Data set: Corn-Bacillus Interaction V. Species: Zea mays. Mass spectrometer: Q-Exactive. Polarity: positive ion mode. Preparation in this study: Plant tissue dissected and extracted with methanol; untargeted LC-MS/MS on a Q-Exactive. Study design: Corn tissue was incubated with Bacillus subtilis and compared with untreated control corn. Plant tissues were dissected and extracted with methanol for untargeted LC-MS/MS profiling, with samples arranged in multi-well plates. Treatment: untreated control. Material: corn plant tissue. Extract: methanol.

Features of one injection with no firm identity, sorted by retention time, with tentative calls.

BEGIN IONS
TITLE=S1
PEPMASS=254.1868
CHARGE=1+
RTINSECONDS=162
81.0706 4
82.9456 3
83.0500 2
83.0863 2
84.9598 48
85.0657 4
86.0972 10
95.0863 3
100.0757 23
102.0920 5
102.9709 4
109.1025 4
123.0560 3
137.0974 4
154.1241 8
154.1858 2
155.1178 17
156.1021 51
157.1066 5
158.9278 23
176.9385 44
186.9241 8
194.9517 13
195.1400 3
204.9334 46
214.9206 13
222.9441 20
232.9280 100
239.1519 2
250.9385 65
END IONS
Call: By mass alone: 156.1021 C8H14NO2+, 102.0920 C5H12NO+, 100.0757 C5H10NO+, 86.0972 C5H12N+. No confident formula. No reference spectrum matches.

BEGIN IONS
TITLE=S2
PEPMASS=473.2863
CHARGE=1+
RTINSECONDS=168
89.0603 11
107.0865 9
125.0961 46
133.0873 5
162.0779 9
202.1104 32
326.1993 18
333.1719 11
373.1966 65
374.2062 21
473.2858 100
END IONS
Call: By mass alone: 125.0961 C8H13O+, 89.0603 C4H9O2+. Possible markers: 89.0603 (polyethylene glycol unit). No confident formula. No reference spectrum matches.

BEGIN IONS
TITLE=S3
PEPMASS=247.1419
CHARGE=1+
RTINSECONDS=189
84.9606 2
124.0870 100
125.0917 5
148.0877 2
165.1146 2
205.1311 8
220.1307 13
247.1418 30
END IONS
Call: Precursor loses HCN to 220.1307. By mass alone: 124.0870 C6H10N3+. No confident formula. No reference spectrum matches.
